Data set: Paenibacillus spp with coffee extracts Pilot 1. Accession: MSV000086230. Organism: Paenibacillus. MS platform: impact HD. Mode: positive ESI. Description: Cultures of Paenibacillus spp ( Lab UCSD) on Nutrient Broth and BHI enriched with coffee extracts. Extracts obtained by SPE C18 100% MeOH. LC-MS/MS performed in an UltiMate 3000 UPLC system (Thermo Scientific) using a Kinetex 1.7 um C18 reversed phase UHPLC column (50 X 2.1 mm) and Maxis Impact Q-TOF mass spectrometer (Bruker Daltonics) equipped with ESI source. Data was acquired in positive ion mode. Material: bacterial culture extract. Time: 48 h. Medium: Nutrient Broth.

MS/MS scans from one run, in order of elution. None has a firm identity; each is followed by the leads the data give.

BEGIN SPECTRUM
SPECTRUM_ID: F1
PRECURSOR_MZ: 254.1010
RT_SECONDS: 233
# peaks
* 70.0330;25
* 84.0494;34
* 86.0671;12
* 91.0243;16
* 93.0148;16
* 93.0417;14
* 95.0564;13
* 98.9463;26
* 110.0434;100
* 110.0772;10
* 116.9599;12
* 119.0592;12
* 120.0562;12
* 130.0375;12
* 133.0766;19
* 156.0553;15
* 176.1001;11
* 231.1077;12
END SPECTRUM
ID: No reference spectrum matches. Formula: undetermined. Low-mass fragments fit 156.0553 C9H6N3+.

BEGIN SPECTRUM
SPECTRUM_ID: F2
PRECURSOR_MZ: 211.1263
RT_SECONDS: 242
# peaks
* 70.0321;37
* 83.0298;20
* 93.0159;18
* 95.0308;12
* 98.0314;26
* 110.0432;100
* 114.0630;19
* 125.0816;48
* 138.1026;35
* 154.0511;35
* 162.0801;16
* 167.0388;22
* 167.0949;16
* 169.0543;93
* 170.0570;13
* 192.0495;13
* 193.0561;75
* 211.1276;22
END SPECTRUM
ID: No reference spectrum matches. Formula: undetermined.

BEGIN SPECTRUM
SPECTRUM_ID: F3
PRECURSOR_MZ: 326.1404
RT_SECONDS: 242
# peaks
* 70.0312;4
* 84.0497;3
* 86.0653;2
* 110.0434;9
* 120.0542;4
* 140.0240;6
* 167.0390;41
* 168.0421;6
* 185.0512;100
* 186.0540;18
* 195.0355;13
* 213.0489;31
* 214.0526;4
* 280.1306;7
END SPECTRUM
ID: Best ion formula, uncertain: C19H20NO4+. Some main peaks are unassigned, so the spectrum may be mixed.

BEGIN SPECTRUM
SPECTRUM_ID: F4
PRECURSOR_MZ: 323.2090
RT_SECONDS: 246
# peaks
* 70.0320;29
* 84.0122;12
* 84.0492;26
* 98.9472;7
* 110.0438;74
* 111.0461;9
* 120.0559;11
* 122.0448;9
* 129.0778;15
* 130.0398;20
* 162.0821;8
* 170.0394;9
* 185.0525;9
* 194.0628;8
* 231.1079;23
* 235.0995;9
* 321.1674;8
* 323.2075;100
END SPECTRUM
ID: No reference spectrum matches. Formula: undetermined.

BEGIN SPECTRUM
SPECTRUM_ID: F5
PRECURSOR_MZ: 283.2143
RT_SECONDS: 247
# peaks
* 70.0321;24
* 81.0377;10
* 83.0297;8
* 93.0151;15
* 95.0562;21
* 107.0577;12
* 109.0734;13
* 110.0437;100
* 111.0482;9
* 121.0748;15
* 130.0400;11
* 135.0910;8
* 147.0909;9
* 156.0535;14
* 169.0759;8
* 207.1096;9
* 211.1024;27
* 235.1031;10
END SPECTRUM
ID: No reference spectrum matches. Formula: undetermined. Low-mass fragments fit 147.0909 C9H11N2+, 135.0910 C8H11N2+.

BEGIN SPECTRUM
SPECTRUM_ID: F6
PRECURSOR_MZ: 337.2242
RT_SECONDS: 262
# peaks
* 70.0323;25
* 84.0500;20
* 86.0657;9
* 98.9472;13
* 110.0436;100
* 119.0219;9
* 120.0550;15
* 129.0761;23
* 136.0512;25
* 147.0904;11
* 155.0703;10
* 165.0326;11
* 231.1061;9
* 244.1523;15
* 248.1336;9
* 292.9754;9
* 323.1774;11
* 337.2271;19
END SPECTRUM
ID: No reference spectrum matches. Formula: undetermined.

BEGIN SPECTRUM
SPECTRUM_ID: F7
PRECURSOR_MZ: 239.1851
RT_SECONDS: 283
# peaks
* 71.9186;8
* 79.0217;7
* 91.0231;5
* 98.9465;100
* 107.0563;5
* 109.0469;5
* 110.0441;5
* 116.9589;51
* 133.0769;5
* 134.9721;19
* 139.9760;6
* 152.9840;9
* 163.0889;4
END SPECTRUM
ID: Likely inorganic or metal-containing ion.

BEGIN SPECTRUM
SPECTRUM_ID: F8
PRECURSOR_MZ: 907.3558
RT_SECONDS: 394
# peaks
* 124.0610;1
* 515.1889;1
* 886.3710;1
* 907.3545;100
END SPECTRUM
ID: Best ion formula, uncertain: C42H60NaO20+. This scan alone may not settle the call.

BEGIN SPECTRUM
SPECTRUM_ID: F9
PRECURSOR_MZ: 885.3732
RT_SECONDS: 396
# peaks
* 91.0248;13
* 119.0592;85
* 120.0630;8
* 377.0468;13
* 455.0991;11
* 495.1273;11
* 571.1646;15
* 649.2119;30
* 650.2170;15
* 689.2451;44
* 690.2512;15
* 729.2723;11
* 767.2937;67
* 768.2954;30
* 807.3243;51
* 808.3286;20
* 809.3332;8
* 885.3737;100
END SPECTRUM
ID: Best ion formula, uncertain: C42H61O20+. This ion alone may not settle the call.
Fragment ions: 455.0991: C23H19O10+; 571.1646: C25H31O15+; 649.2119: C31H37O15+; 807.3243: C36H55O20+ (C6H6 lost); 885.3737: precursor

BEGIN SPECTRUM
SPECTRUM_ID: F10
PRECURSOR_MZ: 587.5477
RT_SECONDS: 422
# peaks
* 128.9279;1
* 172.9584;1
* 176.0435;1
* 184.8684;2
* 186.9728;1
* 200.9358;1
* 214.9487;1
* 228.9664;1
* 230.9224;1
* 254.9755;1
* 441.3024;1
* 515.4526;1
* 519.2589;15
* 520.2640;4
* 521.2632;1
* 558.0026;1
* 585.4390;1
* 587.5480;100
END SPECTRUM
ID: Likely inorganic or metal-containing ion. This scan alone may not settle the call.

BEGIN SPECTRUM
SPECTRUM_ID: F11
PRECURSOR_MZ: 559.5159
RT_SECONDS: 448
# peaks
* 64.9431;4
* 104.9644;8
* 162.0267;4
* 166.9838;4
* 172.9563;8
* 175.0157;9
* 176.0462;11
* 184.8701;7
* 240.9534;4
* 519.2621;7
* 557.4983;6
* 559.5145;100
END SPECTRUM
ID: Likely inorganic or metal-containing ion. This scan alone may not settle the call.

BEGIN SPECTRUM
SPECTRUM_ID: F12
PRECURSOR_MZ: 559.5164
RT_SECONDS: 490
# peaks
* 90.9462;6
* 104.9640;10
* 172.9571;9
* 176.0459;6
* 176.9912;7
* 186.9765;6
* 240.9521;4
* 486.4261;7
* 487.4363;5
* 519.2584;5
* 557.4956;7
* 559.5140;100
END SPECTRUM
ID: Likely inorganic or metal-containing ion. This scan alone may not settle the call.

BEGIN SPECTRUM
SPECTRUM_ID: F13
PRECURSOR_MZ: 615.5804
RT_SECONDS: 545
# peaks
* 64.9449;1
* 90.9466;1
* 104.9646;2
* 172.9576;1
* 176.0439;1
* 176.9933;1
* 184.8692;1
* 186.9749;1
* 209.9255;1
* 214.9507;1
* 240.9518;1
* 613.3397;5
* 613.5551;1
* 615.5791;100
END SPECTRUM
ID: Likely inorganic or metal-containing ion. This scan alone may not settle the call.

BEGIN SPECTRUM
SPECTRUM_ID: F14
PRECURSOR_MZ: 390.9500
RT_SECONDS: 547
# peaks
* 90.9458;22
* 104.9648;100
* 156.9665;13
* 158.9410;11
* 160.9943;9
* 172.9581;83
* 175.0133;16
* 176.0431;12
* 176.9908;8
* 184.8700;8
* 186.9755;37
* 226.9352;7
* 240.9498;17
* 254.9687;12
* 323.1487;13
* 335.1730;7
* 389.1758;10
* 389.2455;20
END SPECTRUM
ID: Likely inorganic or metal-containing ion.

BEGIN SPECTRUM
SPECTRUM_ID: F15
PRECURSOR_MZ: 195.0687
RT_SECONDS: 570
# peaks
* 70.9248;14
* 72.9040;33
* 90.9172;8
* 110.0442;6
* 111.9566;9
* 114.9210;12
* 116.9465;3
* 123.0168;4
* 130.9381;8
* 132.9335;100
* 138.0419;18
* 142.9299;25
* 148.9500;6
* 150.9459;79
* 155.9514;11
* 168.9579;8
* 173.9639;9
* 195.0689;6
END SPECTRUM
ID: Likely inorganic or metal-containing ion.

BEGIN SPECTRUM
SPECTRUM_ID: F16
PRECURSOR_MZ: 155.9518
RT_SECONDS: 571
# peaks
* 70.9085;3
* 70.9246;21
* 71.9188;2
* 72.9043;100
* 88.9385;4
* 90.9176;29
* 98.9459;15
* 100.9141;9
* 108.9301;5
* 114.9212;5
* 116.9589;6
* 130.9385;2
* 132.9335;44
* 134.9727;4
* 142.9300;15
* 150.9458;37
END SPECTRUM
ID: Likely inorganic or metal-containing ion.

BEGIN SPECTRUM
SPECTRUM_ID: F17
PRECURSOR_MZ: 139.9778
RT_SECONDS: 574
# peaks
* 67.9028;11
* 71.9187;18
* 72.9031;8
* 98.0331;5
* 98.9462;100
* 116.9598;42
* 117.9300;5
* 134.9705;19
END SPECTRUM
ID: Likely inorganic or metal-containing ion.

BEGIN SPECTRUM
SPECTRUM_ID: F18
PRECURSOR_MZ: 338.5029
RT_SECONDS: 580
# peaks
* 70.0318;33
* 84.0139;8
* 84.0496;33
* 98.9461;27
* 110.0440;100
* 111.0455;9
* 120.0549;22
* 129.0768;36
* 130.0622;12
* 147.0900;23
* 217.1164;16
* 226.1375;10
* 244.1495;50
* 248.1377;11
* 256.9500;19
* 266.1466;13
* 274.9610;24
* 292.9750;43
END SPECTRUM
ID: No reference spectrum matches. Formula: undetermined.

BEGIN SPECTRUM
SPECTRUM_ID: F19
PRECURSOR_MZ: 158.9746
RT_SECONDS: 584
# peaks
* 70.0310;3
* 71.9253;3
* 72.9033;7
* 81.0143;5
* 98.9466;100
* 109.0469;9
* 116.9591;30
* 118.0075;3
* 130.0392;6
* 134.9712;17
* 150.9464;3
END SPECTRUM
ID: Likely inorganic or metal-containing ion.

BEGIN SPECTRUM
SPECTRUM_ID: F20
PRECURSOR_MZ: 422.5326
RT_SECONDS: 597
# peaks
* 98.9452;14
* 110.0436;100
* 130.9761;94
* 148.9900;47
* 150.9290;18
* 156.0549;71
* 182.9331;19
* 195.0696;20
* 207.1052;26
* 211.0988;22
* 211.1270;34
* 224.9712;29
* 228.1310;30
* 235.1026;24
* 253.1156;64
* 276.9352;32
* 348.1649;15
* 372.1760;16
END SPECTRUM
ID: Likely inorganic or metal-containing ion. This scan alone may not settle the call.
